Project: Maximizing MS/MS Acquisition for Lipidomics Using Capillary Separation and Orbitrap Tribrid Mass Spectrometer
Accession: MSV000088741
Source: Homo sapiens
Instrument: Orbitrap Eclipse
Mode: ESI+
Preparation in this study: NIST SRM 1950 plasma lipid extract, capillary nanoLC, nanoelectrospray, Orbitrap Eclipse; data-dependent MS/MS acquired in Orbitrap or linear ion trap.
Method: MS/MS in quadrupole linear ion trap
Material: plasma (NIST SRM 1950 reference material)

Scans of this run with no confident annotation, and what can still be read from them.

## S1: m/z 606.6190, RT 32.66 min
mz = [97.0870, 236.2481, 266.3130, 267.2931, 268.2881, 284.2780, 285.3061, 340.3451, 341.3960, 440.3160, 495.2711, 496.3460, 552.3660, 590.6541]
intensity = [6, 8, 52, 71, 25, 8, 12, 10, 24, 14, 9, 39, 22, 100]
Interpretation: The ion is C40H80NO2+. A better scan would help confirm this. Some main peaks are unassigned, so the spectrum may be mixed.

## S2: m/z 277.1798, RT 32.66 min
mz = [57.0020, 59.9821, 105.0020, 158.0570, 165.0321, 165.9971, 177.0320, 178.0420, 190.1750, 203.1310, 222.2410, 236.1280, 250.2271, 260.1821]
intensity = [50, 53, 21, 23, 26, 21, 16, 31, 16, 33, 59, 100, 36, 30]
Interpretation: Tentative composition C17H25O3+. Another ion of the same compound would help confirm this. Some main peaks are unassigned, so the spectrum may be mixed.

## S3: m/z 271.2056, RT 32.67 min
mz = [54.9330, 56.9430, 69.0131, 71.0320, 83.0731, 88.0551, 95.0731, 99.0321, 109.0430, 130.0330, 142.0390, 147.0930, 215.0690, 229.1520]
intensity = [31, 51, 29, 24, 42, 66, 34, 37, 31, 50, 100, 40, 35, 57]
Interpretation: Unknown.

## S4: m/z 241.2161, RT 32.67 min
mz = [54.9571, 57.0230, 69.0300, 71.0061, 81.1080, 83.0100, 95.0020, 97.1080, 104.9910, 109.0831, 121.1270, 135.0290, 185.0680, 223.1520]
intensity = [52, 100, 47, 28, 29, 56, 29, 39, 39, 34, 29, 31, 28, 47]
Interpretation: Tentative composition C15H29O2+. Some main peaks are unassigned, so the spectrum may be mixed.

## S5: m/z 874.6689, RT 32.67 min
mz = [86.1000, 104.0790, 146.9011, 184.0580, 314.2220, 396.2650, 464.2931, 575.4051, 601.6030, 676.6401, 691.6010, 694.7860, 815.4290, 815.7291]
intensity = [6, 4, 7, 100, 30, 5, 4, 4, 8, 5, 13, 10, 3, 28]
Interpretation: Tentative composition C52H93NO7P+. A better scan would help confirm this.

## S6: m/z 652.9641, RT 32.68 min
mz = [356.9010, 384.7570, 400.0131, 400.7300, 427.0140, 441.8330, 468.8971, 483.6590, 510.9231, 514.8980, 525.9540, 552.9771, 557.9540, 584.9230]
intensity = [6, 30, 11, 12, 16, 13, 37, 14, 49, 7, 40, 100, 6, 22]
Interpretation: Likely inorganic or metal-containing ion. (p = 0.65)

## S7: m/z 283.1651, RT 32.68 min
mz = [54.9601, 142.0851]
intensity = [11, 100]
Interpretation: Tentative composition C14H23N2O4+. A better scan would help confirm this. (p = 0.73).
Peak formulas, by exact mass: 142.0851: C7H12NO2+

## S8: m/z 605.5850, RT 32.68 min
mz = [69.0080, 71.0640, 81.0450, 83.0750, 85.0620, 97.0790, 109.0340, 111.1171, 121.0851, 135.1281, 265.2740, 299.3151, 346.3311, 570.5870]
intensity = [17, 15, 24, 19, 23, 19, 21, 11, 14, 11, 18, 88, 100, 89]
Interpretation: Not annotated.

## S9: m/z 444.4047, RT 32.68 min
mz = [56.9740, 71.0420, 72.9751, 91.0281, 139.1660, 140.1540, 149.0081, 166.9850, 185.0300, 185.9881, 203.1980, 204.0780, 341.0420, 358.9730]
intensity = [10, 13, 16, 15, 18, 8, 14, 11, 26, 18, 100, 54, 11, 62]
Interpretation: Tentative composition C26H54NO4+. A better scan would help confirm this. Some main peaks are unassigned, so the spectrum may be mixed.

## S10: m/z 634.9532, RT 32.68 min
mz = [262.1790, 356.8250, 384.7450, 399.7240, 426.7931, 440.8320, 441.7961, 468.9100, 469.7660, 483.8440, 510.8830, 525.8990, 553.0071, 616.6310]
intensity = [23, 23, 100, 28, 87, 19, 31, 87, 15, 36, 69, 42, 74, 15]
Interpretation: Likely inorganic or metal-containing ion. (p = 0.65)

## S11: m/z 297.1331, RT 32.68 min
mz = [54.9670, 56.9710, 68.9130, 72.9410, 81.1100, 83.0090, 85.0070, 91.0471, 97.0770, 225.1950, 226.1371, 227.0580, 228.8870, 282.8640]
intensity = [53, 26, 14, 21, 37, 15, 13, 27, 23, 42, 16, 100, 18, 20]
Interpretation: Unassigned.

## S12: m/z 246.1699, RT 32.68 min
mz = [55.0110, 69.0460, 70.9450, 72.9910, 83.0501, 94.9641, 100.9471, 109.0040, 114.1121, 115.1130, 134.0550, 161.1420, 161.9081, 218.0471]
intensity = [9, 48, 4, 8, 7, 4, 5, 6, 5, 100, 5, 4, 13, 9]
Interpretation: Tentative composition C12H24NO4+.

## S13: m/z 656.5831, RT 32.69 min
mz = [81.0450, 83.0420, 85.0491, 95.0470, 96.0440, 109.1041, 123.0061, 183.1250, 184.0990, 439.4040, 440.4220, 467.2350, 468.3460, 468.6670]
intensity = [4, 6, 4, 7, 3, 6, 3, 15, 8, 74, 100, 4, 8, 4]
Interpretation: Tentative composition C39H78NO6+.

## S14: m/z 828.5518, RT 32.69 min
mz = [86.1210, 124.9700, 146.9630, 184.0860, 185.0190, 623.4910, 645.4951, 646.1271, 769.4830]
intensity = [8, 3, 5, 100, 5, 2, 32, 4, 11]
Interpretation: Tentatively the lipid PC 38:6 (C46H80NO8P, [M+Na]+). Another ion of the same compound would help confirm this. (p = 0.58).
Peak formulas, by exact mass: 645.4951: C38H71NaO4P+

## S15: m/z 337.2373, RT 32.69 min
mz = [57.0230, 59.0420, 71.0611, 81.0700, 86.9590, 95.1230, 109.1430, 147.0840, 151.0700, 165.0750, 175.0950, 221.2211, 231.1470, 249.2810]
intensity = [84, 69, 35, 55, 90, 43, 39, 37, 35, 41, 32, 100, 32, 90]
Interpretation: Tentative composition C20H33O4+. Some main peaks are unassigned, so the spectrum may be mixed.
